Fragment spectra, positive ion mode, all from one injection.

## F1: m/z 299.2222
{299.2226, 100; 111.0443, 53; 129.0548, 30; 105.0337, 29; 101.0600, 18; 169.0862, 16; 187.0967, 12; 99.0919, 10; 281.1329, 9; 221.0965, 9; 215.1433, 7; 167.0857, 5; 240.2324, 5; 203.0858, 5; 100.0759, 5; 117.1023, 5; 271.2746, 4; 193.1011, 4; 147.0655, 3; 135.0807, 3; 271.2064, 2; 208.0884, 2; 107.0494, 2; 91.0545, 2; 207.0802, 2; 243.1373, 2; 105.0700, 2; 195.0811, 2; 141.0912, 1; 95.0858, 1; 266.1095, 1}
Tentative composition C17H31O4+. Estimated probability 0.50. Elutes at 881 s.
Peak assignments: 101.0600 = C5H9O2+ (loss of C12H22O2); 105.0337 = C7H5O+ (loss of C10H26O3); 111.0443 = C6H7O2+ (loss of C11H24O2); 129.0548 = C6H9O3+ (loss of C11H22O); 135.0807 = C9H11O+ (loss of C8H20O3); 147.0655 = C6H11O4+ (loss of C11H20); 169.0862 = C9H13O3+ (loss of C8H18O); 187.0967 = C9H15O4+ (loss of C8H16); 215.1433 = C15H19O+ (loss of C2H12O3); 299.2226 = C17H31O4+ precursor

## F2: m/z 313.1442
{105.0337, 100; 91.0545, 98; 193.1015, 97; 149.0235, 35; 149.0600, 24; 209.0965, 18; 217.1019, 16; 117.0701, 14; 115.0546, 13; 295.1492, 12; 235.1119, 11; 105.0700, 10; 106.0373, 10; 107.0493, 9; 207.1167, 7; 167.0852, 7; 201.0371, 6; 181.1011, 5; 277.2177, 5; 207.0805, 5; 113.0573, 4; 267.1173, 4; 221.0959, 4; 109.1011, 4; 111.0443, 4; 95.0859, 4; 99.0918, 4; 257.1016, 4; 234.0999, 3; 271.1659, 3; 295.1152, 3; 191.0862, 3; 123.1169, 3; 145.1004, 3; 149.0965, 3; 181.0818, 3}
Ion C19H21O4+, likely [M+H]+ of C19H20O4; structure open. Likely class: Benzene and substituted derivatives. Estimated probability 0.88. Elutes at 860 s.
Peak assignments: 91.0545 = C7H7+; 105.0337 = C7H5O+; 105.0700 = C8H9+; 107.0493 = C7H7O+; 115.0546 = C9H7+ (loss of C10H14O4); 117.0701 = C9H9+ (loss of C10H12O4); 149.0235 = C8H5O3+ (loss of C11H16O); 149.0600 = C9H9O2+ (loss of C10H12O2); 167.0852 = C13H11+ (loss of C6H10O4); 181.1011 = C14H13+ (loss of C5H8O4); 193.1015 = C15H13+ (loss of C4H8O4); 207.0805 = C15H11O+ (loss of C4H10O3); 207.1167 = C16H15+ (loss of C3H6O4); 209.0965 = C15H13O+ (loss of C4H8O3); 217.1019 = C17H13+ (loss of C2H8O4); 235.1119 = C17H15O+ (loss of C2H6O3)

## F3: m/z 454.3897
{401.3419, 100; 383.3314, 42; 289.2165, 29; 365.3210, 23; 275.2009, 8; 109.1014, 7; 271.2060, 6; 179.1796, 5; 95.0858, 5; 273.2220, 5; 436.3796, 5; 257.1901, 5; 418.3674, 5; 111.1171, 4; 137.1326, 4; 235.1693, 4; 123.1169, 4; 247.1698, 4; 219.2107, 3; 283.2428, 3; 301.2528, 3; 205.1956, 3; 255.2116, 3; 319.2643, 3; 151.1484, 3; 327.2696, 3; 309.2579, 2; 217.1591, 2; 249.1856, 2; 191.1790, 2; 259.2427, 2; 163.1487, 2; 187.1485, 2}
Tentative composition C27H52NO4+. Estimated probability 0.63. Elutes at 858 s.
Peak assignments: 95.0858 = C7H11+; 109.1014 = C8H13+; 111.1171 = C8H15+; 137.1326 = C10H17+; 179.1796 = C13H23+; 235.1693 = C15H23O2+; 365.3210 = C27H41+ (loss of H11NO4); 383.3314 = C27H43O+ (loss of H9NO3); 401.3419 = C27H45O2+ (loss of 2 H2O + NH3); 418.3674 = C27H48NO2+ (loss of 2 H2O); 436.3796 = C27H50NO3+ (loss of H2O)

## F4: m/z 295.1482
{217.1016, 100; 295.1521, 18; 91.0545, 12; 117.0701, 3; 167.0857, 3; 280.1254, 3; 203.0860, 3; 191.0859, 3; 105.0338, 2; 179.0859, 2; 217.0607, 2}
Tentative composition C23H19+. Estimated probability 0.77. Elutes at 882 s.
Peak assignments: 91.0545 = C7H7+; 217.1016 = C17H13+ (loss of C6H6); 295.1521 = C23H19+ precursor

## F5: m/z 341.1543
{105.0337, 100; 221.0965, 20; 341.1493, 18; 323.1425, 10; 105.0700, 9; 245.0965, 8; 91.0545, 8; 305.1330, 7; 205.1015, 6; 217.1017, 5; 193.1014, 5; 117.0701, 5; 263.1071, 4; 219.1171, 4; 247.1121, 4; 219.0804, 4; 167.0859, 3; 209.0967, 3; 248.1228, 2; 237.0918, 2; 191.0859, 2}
Tentative composition C24H21O2+. Estimated probability 0.86. Elutes at 879 s.
Peak assignments: 91.0545 = C7H7+; 105.0337 = C7H5O+; 105.0700 = C8H9+; 117.0701 = C9H9+; 193.1014 = C15H13+ (loss of C9H8O2); 205.1015 = C16H13+ (loss of C8H8O2); 217.1017 = C17H13+ (loss of C7H8O2); 219.1171 = C17H15+ (loss of C7H6O2); 221.0965 = C16H13O+ (loss of C8H8O); 245.0965 = C18H13O+ (loss of C6H8O); 247.1121 = C18H15O+ (loss of C6H6O); 263.1071 = C18H15O2+ (loss of C6H6); 305.1330 = C24H17+ (loss of 2 H2O); 323.1425 = C24H19O+ (loss of H2O)

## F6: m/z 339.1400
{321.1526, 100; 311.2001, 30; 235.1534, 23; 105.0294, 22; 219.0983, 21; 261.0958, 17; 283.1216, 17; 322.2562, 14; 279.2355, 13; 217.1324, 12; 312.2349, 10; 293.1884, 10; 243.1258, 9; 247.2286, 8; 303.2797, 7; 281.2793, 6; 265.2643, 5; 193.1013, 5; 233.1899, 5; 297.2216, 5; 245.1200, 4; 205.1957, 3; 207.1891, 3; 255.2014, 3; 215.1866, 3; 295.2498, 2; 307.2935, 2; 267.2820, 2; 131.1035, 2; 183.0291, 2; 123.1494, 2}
Tentative composition C24H19O2+. This scan alone may not settle the call. Much of the strong signal is not assigned to this ion. Elutes at 857 s.

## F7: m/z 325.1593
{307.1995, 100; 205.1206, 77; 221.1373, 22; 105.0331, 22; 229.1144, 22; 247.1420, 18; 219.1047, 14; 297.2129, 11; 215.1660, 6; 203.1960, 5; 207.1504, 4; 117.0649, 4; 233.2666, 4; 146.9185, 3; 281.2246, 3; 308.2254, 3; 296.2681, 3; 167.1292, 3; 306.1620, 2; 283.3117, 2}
Ion formula C24H21O+; adduct and structure open. This scan alone may not settle the call. Much of the strong signal is not assigned to this ion. Elutes at 865 s.

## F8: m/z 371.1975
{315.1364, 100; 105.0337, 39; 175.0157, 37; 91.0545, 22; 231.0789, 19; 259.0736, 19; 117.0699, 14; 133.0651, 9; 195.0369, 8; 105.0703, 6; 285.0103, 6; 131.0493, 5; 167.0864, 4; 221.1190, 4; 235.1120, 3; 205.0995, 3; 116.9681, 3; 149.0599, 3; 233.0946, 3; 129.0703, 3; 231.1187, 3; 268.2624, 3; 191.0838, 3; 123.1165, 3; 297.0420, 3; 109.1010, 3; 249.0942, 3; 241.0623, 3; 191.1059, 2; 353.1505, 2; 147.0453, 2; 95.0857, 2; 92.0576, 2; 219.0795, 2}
Mass differences fit C4H8 to 315.1364. Small ions: 117.0699 C9H9+, 105.0703 C8H9+, 91.0545 C7H7+. Ranked ion formulas (unconfirmed): C19H32O5P+ (score 0.12, explains 91%). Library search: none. Elutes at 867 s.

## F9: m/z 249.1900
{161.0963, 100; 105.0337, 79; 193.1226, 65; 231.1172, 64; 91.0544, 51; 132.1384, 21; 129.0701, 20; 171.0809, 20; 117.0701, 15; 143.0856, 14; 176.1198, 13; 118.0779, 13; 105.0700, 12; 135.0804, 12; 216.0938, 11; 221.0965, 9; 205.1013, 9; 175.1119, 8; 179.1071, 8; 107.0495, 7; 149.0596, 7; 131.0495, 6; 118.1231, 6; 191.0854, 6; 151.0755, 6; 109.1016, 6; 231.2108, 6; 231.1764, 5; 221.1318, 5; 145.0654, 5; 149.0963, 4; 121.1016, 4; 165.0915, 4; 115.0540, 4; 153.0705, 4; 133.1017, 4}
No confident formula. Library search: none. Elutes at 874 s.

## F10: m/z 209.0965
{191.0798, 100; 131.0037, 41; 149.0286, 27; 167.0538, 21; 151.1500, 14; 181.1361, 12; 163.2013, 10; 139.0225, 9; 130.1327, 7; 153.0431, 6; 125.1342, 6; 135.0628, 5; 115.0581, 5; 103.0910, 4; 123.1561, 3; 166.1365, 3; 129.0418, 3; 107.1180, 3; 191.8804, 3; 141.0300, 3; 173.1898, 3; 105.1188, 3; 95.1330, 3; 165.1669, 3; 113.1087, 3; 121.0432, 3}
Ion formula C15H13O+; adduct and structure open. This scan alone may not settle the call. Much of the strong signal is not assigned to this ion. Elutes at 876 s.

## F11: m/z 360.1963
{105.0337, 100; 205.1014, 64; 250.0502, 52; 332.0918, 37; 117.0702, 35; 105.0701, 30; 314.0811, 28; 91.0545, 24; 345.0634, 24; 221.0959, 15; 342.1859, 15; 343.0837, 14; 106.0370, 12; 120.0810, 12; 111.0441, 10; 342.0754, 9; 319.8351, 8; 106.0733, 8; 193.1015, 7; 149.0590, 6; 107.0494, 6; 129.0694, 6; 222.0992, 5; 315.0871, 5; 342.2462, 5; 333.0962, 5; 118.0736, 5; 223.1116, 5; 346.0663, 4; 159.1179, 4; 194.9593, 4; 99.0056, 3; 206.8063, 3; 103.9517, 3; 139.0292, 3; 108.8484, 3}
Tentative composition C24H26NO2+. This scan alone may not settle the call. Estimated probability 0.68. Elutes at 861 s.
Peak assignments: 91.0545 = C7H7+; 105.0337 = C7H5O+; 105.0701 = C8H9+; 107.0494 = C7H7O+; 111.0441 = C6H7O2+; 117.0702 = C9H9+; 120.0810 = C8H10N+; 129.0694 = C10H9+; 149.0590 = C9H9O2+; 193.1015 = C15H13+ (loss of C9H13NO2); 205.1014 = C16H13+ (loss of C8H13NO2); 221.0959 = C16H13O+ (loss of C8H13NO); 223.1116 = C16H15O+ (loss of C8H11NO); 342.1859 = C24H24NO+ (loss of H2O)

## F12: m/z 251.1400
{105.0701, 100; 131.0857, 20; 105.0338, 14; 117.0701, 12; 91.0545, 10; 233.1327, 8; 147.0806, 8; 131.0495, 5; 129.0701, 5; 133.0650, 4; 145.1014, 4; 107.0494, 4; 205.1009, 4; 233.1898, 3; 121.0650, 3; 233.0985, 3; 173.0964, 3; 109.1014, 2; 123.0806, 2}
Small ions: 131.0857 C10H11+, 129.0701 C10H9+, 117.0701 C9H9+, 105.0701 C8H9+, 91.0545 C7H7+. Ranked ion formulas (unconfirmed): C11H24O4P+ (score 0.49, explains 82%); C13H19N2O3+ (score 0.47, explains 85%). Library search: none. Elutes at 883 s.

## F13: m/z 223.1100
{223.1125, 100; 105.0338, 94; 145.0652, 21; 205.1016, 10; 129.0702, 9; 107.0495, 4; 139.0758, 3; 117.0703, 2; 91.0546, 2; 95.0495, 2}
Ion C16H15O+, likely [M+H]+ of C16H14O; structure open. Estimated probability 0.86. Elutes at 859 s.
Possible structures for C16H14O [M+H]+ (probability): Dypnone, CC(=CC(=O)c1ccccc1)c1ccccc1, p=0.07; 3-(4-methylphenyl)-1-phenylprop-2-en-1-one, Cc1ccc(C=CC(=O)c2ccccc2)cc1, p=0.07; 3-cyclohepta-1,3,6-trien-1-yl-1-phenylprop-2-en-1-one, O=C(C=CC1=CC=CCC=C1)c1ccccc1, p=0.07; 3-cyclohepta-1,4,6-trien-1-yl-1-phenylprop-2-en-1-one, O=C(C=CC1=CCC=CC=C1)c1ccccc1, p=0.03; not listed, p=0.76
Peak assignments: 105.0338 = C7H5O+ (loss of C9H10); 107.0495 = C7H7O+ (loss of C9H8); 129.0702 = C10H9+ (loss of C6H6O); 145.0652 = C10H9O+ (loss of C6H6); 205.1016 = C16H13+ (loss of H2O); 223.1125 = C16H15O+ precursor

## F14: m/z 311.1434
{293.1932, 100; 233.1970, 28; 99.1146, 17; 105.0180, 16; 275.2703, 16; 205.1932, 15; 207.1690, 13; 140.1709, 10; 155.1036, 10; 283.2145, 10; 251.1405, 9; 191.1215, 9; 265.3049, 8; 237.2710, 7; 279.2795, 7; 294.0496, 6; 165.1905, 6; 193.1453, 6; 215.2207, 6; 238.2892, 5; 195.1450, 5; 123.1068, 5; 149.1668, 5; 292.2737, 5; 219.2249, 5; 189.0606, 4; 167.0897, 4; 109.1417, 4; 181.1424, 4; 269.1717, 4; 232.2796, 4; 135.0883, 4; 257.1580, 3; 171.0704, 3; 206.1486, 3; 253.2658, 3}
Ion formula C23H19O+; adduct and structure open. This scan alone may not settle the call. Much of the strong signal is not assigned to this ion. Elutes at 853 s.

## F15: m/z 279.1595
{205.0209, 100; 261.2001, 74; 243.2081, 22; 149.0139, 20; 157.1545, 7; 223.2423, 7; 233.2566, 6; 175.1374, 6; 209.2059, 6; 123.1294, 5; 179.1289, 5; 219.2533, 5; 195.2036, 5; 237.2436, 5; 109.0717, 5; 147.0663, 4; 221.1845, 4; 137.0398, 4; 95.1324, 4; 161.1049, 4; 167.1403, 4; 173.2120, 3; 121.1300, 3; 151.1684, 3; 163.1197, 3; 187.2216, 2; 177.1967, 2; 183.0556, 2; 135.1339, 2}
Ion formula C16H23O4+; adduct and structure open. This scan alone may not settle the call. Much of the strong signal is not assigned to this ion. Elutes at 836 s.

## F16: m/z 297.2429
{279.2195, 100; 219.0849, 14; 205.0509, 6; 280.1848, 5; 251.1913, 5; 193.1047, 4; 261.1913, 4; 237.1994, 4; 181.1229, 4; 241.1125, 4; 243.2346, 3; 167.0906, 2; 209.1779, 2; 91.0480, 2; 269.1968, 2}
Ion formula C18H33O3+; adduct and structure open. This scan alone may not settle the call. Much of the strong signal is not assigned to this ion. Elutes at 877 s.

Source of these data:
Organism: Homo sapiens
Acquired on: LTQ Orbitrap Velos
Preparation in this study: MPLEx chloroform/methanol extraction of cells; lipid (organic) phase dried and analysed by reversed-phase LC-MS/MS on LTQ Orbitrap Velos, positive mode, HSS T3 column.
Material: primary human airway epithelial cells
Time: 48 h
Extract: MPLEx chloroform/methanol, lipid phase
Treatment: icMERS-CoV infection
Method: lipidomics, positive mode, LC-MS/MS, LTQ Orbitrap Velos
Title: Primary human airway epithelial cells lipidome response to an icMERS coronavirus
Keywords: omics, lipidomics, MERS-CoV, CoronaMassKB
